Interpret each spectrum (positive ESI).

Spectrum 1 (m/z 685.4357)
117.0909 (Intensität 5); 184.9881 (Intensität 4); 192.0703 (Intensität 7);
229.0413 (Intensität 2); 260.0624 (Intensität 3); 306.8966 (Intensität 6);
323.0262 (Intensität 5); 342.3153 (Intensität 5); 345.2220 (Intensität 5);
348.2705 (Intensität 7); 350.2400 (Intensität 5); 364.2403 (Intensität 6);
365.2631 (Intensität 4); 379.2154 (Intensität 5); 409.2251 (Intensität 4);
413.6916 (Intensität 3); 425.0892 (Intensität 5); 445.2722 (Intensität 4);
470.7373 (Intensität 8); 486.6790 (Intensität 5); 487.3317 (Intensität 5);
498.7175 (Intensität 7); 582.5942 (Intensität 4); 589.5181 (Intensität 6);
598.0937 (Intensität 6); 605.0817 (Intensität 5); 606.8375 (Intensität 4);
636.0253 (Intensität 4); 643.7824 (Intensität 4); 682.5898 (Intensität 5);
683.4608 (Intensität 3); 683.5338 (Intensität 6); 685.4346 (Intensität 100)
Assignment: Ion formula C42H63NaO4P+; adduct and structure open. Another ion of the same compound would help confirm this. Retention 670 s.

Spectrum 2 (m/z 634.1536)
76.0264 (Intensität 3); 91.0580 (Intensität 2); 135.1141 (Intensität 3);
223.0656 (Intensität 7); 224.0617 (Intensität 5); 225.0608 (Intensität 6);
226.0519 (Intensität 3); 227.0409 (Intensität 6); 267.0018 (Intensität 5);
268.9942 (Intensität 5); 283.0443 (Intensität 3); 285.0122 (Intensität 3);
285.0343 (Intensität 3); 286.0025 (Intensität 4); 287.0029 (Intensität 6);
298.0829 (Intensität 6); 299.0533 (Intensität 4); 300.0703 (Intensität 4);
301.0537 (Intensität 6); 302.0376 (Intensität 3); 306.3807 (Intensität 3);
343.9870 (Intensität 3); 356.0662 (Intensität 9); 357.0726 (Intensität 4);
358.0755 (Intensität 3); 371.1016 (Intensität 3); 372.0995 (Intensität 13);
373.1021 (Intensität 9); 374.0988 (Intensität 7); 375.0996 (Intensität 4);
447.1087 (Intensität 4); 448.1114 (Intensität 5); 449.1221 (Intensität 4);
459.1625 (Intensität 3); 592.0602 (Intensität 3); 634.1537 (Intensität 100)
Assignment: Formula candidates: C32H28NO13+ 0.18. Retention 681 s.

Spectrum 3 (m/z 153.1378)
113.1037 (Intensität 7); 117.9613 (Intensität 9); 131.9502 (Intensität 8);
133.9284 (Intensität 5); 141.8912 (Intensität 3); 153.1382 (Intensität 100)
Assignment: Ion formula probably C9H17N2+. A better scan would help confirm this. Retention 682 s.

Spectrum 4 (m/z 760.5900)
95.0866 (Intensität 2); 101.0708 (Intensität 9); 125.0010 (Intensität 4);
146.9781 (Intensität 2); 184.0725 (Intensität 100) (C5H15NO4P+); 185.0763 (Intensität 15);
758.5558 (Intensität 3); 760.5859 (Intensität 29) (C42H83NO8P+ (precursor))
Assignment: Likely formula C42H82NO8P ([M+H]+, ion C42H83NO8P+). Retention 684 s.

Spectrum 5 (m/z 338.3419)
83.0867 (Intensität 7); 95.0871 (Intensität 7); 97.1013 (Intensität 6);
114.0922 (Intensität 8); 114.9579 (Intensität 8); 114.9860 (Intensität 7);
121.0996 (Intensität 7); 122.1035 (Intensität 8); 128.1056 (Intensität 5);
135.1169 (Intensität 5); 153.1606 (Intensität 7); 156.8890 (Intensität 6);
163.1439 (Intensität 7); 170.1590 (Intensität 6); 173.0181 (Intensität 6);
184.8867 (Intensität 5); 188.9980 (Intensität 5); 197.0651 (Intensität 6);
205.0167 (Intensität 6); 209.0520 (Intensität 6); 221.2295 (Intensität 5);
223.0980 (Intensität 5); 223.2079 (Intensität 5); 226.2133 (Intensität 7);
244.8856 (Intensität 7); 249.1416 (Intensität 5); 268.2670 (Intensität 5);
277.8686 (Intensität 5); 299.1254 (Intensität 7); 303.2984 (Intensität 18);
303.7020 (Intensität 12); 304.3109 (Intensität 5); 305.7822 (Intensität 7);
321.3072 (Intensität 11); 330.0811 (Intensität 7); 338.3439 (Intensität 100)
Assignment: Ion formula C22H44NO+; adduct and structure open. A better scan would help confirm this. Retention 689 s.

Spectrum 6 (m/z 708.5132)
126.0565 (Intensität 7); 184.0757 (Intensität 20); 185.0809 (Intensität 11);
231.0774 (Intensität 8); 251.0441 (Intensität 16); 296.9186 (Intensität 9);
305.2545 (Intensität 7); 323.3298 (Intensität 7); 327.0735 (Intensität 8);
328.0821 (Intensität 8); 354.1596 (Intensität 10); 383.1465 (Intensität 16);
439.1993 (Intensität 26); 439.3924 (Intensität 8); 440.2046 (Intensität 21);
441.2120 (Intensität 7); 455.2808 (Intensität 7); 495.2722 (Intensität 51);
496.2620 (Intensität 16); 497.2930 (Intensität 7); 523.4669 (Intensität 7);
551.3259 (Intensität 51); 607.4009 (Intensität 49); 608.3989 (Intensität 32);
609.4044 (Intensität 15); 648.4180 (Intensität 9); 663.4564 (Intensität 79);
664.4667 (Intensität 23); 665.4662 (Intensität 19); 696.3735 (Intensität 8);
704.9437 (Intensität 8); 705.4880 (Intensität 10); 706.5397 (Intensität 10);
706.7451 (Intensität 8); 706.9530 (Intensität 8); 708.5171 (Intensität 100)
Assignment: Precursor loses C2H7N to 663.4564. Formula candidates: C37H75NO9P+ 0.12. Retention 696 s.

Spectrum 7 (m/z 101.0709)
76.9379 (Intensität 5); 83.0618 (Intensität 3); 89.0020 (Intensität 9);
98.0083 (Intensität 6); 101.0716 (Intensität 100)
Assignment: Ion formula probably C4H9N2O+. A better scan would help confirm this. Retention 697 s.

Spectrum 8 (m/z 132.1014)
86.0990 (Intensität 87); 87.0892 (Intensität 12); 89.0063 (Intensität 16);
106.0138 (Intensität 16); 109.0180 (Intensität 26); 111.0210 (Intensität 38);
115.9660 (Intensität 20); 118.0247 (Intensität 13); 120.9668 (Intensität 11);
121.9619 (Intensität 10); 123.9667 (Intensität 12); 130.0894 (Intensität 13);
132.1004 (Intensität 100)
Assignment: Ion formula probably C6H14NO2+. Retention 698 s.

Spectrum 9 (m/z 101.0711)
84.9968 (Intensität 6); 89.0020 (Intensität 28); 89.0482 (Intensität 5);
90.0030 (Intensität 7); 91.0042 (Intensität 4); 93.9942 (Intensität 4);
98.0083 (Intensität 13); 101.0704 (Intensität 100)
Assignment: Likely formula C4H8N2O ([M+H]+, ion C4H9N2O+). Retention 703 s.

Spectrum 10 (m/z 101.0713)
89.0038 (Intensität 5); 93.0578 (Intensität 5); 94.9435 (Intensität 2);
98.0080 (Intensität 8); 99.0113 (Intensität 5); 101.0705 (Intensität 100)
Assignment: Ion formula probably C4H9N2O+. A better scan would help confirm this. Retention 706 s.

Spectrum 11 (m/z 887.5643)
79.0546 (Intensität 4); 95.0861 (Intensität 3); 101.0681 (Intensität 4);
137.0599 (Intensität 8) (C8H9O2+); 163.1121 (Intensität 3); 179.0044 (Intensität 3);
187.1513 (Intensität 4); 189.1656 (Intensität 4); 200.0162 (Intensität 4);
239.1627 (Intensität 4) (C14H23O3+); 255.1268 (Intensität 3); 267.2609 (Intensität 6);
269.2275 (Intensität 9) (C20H29+); 283.0146 (Intensität 4); 287.1891 (Intensität 6);
291.2238 (Intensität 3); 300.1086 (Intensität 5); 305.9794 (Intensität 4);
339.2910 (Intensität 9) (C21H39O3+); 341.3009 (Intensität 21); 342.3095 (Intensität 5);
419.3066 (Intensität 4); 450.3048 (Intensität 5); 475.1275 (Intensität 3);
588.8964 (Intensität 4); 623.2098 (Intensität 3); 625.5112 (Intensität 15);
625.5709 (Intensität 4); 626.5153 (Intensität 7); 626.6017 (Intensität 3);
627.4303 (Intensität 13); 627.5372 (Intensität 100) (C41H71O4+); 628.5436 (Intensität 49);
629.5465 (Intensität 17); 883.5231 (Intensität 9); 885.5345 (Intensität 4)
Assignment: Likely the lipid PI 38:4 (C47H83O13P, [M+H]+). Retention 707 s.

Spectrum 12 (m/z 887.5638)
89.0628 (Intensität 4); 95.0487 (Intensität 4) (C6H7O+); 109.0988 (Intensität 4);
137.9730 (Intensität 4); 173.1350 (Intensität 4); 177.1651 (Intensität 4) (C13H21+);
203.1763 (Intensität 6); 243.0412 (Intensität 4); 249.2529 (Intensität 4);
250.8751 (Intensität 4); 267.2658 (Intensität 4); 278.9192 (Intensität 4);
283.0148 (Intensität 9) (C15H8O4P+); 283.9954 (Intensität 6); 287.2475 (Intensität 4);
295.0180 (Intensität 4); 305.9851 (Intensität 11); 306.9798 (Intensität 3);
341.2983 (Intensität 24); 342.3058 (Intensität 6); 605.5752 (Intensität 5);
625.5073 (Intensität 14); 626.5087 (Intensität 7); 627.5345 (Intensität 100) (C41H71O4+);
628.5456 (Intensität 45); 629.5371 (Intensität 6); 631.5494 (Intensität 4);
641.1118 (Intensität 4); 775.4850 (Intensität 5) (C44H72O9P+ (loss of C3H12O4)); 783.6357 (Intensität 4);
799.5236 (Intensität 4); 883.5175 (Intensität 4); 884.5278 (Intensität 5);
885.5435 (Intensität 4); 885.5854 (Intensität 4); 887.5572 (Intensität 10) (C47H84O13P+ (precursor))
Assignment: Likely formula C47H83O13P ([M+H]+, ion C47H84O13P+). Likely class: Glycerophospholipids. Retention 710 s.

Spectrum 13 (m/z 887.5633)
93.0578 (Intensität 5); 120.0848 (Intensität 5); 142.0778 (Intensität 4);
145.1083 (Intensität 5); 168.0601 (Intensität 5); 173.0229 (Intensität 5);
173.1484 (Intensität 4); 184.0701 (Intensität 9); 196.9353 (Intensität 5);
245.2256 (Intensität 4) (C18H29+); 265.2578 (Intensität 4); 266.9966 (Intensität 4);
269.2173 (Intensität 4); 283.9966 (Intensität 4); 305.9842 (Intensität 9);
339.2813 (Intensität 4); 341.3048 (Intensität 28) (C21H41O3+); 342.3042 (Intensität 5);
361.2771 (Intensität 8) (C23H37O3+); 376.2250 (Intensität 5); 407.0798 (Intensität 5);
424.9859 (Intensität 4); 489.0638 (Intensität 5); 506.2376 (Intensität 4);
519.1450 (Intensität 4); 625.5140 (Intensität 12); 627.4454 (Intensität 5) (C35H63O9+);
627.5366 (Intensität 100) (C41H71O4+); 628.5380 (Intensität 52); 629.5384 (Intensität 13);
860.8977 (Intensität 4); 883.5574 (Intensität 5); 884.5025 (Intensität 8);
884.5916 (Intensität 5); 885.5538 (Intensität 7); 887.5612 (Intensität 7)
Assignment: Likely the lipid PI 38:4 (C47H83O13P, [M+H]+). Retention 711 s.

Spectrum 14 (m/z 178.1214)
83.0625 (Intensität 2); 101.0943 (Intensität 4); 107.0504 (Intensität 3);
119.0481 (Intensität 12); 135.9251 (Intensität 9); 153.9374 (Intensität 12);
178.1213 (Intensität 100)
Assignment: Ion formula C11H16NO+; adduct and structure open. Retention 715 s.

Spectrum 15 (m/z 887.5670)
141.1243 (Intensität 4); 149.1322 (Intensität 4); 151.1484 (Intensität 4);
169.9460 (Intensität 4); 183.8791 (Intensität 7); 184.0684 (Intensität 4);
203.1777 (Intensität 7) (C15H23+); 233.1558 (Intensität 4) (C15H21O2+); 255.1594 (Intensität 4);
267.2726 (Intensität 8); 283.0248 (Intensität 6); 304.1499 (Intensität 7);
305.9503 (Intensität 5); 341.3043 (Intensität 13) (C21H41O3+); 342.3066 (Intensität 11);
408.2192 (Intensität 4); 422.8571 (Intensität 5); 625.4766 (Intensität 4);
625.5200 (Intensität 12); 627.5346 (Intensität 100) (C41H71O4+); 627.9914 (Intensität 6);
628.5358 (Intensität 43); 629.5355 (Intensität 7); 630.5786 (Intensität 6);
699.4937 (Intensität 4); 769.5979 (Intensität 4); 770.4698 (Intensität 4);
797.4918 (Intensität 4) (C43H74O11P+ (loss of C4H10O2)); 815.5867 (Intensität 4); 850.7614 (Intensität 6);
856.9067 (Intensität 4); 867.6003 (Intensität 5); 882.0848 (Intensität 6);
885.5458 (Intensität 4); 885.6555 (Intensität 4); 887.5582 (Intensität 6) (C47H84O13P+ (precursor))
Assignment: Likely the lipid PI 38:4 (C47H83O13P, [M+H]+). Retention 721 s.

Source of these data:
Instrument: maXis
Run details: run type: blank
Data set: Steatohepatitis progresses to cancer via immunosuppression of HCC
